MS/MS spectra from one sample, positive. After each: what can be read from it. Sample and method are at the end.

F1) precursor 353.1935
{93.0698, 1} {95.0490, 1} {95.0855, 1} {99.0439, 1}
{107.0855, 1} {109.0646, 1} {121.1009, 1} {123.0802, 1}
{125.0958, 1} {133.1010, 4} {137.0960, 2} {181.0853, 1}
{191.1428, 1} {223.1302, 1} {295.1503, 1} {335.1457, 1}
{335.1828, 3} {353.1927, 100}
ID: Ion formula probably C17H30NaO6+. A better scan would help confirm this. It comes off at 3.4 min.
Annotated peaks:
- 93.0698 C7H9+
- 95.0490 C6H7O+
- 95.0855 C7H11+
- 99.0439 C5H7O2+
- 107.0855 C8H11+
- 109.0646 C7H9O+
- 123.0802 C8H11O+
- 133.1010 C10H13+
- 137.0960 C9H13O+
- 181.0853 C10H13O3+ (loss of C7H17NaO3)
- 191.1428 C13H19O+ (loss of C4H11NaO5)
- 223.1302 C11H20NaO3+ (loss of C6H10O3)
- 295.1503 C14H24NaO5+ (loss of C3H6O)
- 335.1828 C17H28NaO5+ (loss of H2O)
- 353.1927 C17H30NaO6+ precursor

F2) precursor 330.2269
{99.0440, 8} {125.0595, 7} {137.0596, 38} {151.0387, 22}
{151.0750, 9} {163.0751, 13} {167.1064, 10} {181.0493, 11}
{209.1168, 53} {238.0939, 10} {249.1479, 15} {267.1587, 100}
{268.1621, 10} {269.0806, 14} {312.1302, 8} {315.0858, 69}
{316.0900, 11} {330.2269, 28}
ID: Ion C17H32NO5+, likely [M+NH4]+ of C17H28O5; structure open. It comes off at 3.4 min.
Annotated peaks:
- 99.0440 C5H7O2+
- 125.0595 C7H9O2+
- 137.0596 C8H9O2+ (loss of C9H23NO3)
- 151.0387 C8H7O3+ (loss of C9H25NO2)
- 151.0750 C9H11O2+ (loss of C8H21NO3)
- 163.0751 C10H11O2+ (loss of C7H21NO3)
- 167.1064 C10H15O2+ (loss of C7H17NO3)
- 181.0493 C9H9O4+ (loss of C8H23NO)
- 249.1479 C15H21O3+ (loss of C2H11NO2)
- 267.1587 C15H23O4+ (loss of C2H9NO)
- 330.2269 C17H32NO5+ precursor
Chance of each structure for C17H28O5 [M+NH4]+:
- 23% Arteether, CCOC1OC2OC3(C)CCC4C(C)CCC(C1C)C24OO3
- 77% none of these

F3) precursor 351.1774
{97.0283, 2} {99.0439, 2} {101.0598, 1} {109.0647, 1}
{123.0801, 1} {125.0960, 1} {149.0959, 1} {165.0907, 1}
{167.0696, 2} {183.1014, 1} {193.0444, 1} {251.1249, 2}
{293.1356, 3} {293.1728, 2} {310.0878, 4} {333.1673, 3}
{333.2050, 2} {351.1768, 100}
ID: Ion formula probably C17H28NaO6+. It comes off at 3.4 min.
Annotated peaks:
- 97.0283 C5H5O2+
- 99.0439 C5H7O2+
- 101.0598 C5H9O2+
- 109.0647 C7H9O+
- 123.0801 C8H11O+
- 149.0959 C10H13O+
- 165.0907 C10H13O2+ (loss of C7H15NaO4)
- 167.0696 C9H11O3+ (loss of C8H17NaO3)
- 183.1014 C10H15O3+ (loss of C7H13NaO3)
- 251.1249 C12H20NaO4+ (loss of C5H8O2)
- 293.1356 C14H22NaO5+ (loss of C3H6O)
- 293.1728 C15H26NaO4+ (loss of C2H2O2)
- 333.1673 C17H26NaO5+ (loss of H2O)
- 351.1768 C17H28NaO6+ precursor

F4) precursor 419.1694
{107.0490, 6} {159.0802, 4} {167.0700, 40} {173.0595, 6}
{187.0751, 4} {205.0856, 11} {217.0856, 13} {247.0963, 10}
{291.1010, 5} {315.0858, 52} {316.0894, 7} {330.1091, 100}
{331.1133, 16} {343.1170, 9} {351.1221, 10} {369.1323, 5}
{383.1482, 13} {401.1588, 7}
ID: Likely syringaresinol, COc1cc(C2OCC3C(c4cc(OC)c(O)c(OC)c4)OCC23)cc(OC)c1O or a close isomer (C22H26O8, [M+H]+). It comes off at 3.4 min.
Annotated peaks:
- 107.0490 C7H7O+
- 159.0802 C11H11O+
- 167.0700 C9H11O3+
- 173.0595 C11H9O2+
- 187.0751 C12H11O2+
- 205.0856 C12H13O3+
- 217.0856 C13H13O3+
- 247.0963 C14H15O4+ (loss of C8H12O4)
- 291.1010 C19H15O3+ (loss of C3H12O5)
- 315.0858 C17H15O6+ (loss of C5H12O2)
- 330.1091 C18H18O6+•
- 343.1170 C19H19O6+ (loss of C3H8O2)
- 351.1221 C21H19O5+ (loss of CH8O3)
- 369.1323 C21H21O6+ (loss of CH6O2)
- 383.1482 C22H23O6+ (loss of 2 H2O)
- 401.1588 C22H25O7+ (loss of H2O)
Chance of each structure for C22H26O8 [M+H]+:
- 43% syringaresinol, COc1cc(C2OCC3C(c4cc(OC)c(O)c(OC)c4)OCC23)cc(OC)c1O
- 57% none of these

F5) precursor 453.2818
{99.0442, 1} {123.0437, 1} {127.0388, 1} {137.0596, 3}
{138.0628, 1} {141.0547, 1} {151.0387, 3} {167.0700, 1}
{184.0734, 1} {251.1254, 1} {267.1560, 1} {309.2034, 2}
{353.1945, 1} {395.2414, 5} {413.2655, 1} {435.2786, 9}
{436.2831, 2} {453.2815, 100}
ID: Ion C23H42NaO7+, likely [M+Na]+ of C23H42O7; structure open. It comes off at 3.4 min.

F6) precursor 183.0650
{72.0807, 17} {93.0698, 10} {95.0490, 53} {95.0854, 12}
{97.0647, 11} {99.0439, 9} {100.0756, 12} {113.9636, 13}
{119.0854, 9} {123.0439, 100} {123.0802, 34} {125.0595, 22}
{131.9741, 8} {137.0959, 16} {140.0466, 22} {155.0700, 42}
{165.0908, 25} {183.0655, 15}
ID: Tentatively Syringaldehyde, COc1cc(C=O)cc(OC)c1O or a related isomer (C9H10O4, [M+H]+). It comes off at 3.5 min.
Annotated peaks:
- 93.0698 C7H9+ (loss of C2H2O4)
- 95.0490 C6H7O+ (loss of C3H4O3)
- 95.0854 C7H11+ (loss of C2O4)
- 97.0647 C6H9O+ (loss of C3H2O3)
- 99.0439 C5H7O2+ (loss of C4H4O2)
- 123.0439 C7H7O2+ (loss of C2H4O2)
- 125.0595 C7H9O2+ (loss of C2H2O2)
- 140.0466 C7H8O3+•
- 155.0700 C8H11O3+ (loss of CO)
- 183.0655 C9H11O4+ precursor
Chance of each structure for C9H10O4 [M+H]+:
- 19% Syringaldehyde, COc1cc(C=O)cc(OC)c1O
- 81% none of these

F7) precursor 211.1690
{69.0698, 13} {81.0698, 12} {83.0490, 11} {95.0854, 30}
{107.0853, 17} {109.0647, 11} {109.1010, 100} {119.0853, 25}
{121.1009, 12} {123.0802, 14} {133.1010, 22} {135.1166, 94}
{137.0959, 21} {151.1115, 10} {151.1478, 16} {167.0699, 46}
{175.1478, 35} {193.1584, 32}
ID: Ion C13H23O2+, likely [M+H]+ of C13H22O2; structure open. It comes off at 3.5 min.
Annotated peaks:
- 69.0698 C5H9+ (loss of C8H14O2)
- 81.0698 C6H9+ (loss of C7H14O2)
- 83.0490 C5H7O+ (loss of C8H16O)
- 95.0854 C7H11+ (loss of C6H12O2)
- 107.0853 C8H11+ (loss of C5H12O2)
- 109.0647 C7H9O+ (loss of C6H14O)
- 109.1010 C8H13+ (loss of C5H10O2)
- 123.0802 C8H11O+ (loss of C5H12O)
- 133.1010 C10H13+ (loss of C3H10O2)
- 135.1166 C10H15+ (loss of C3H8O2)
- 137.0959 C9H13O+ (loss of C4H10O)
- 151.1115 C10H15O+ (loss of C3H8O)
- 151.1478 C11H19+ (loss of C2H4O2)
- 175.1478 C13H19+ (loss of 2 H2O)
- 193.1584 C13H21O+ (loss of H2O)

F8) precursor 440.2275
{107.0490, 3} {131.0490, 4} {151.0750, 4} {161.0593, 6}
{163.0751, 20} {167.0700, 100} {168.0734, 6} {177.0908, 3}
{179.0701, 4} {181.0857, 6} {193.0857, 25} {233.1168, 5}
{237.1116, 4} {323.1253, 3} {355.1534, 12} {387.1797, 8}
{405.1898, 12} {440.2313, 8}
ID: Tentatively 5,5'-Dimethoxysecoisolariciresinol, COc1cc(CC(CO)C(CO)Cc2cc(OC)c(O)c(OC)c2)cc(OC)c1O (C22H30O8, [M+NH4]+). Class: Dibenzylbutane lignans. It comes off at 3.5 min.
Annotated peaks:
- 151.0750 C9H11O2+
- 161.0593 C10H9O2+
- 163.0751 C10H11O2+
- 167.0700 C9H11O3+
- 179.0701 C10H11O3+
- 181.0857 C10H13O3+
- 193.0857 C11H13O3+
- 233.1168 C14H17O3+
- 355.1534 C21H23O5+ (loss of CH11NO3)
- 387.1797 C22H27O6+ (loss of 2 H2O + NH3)
- 405.1898 C22H29O7+ (loss of H2O + NH3)
- 440.2313 C22H34NO8+ precursor
Chance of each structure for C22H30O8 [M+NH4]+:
- 53% 5,5'-Dimethoxysecoisolariciresinol, COc1cc(CC(CO)C(CO)Cc2cc(OC)c(O)c(OC)c2)cc(OC)c1O
- 47% none of these

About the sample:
Source given for the study: built environment
Mass spectrometer: Q Exactive
Preparation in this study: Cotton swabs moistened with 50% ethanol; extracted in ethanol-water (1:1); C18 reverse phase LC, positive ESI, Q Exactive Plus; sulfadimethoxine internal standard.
Setting: office building
Method: C18 positive ESI Q Exactive Plus
Surface location: building_door_handle
Extract: 50% ethanol
Material: metal surface swab
Data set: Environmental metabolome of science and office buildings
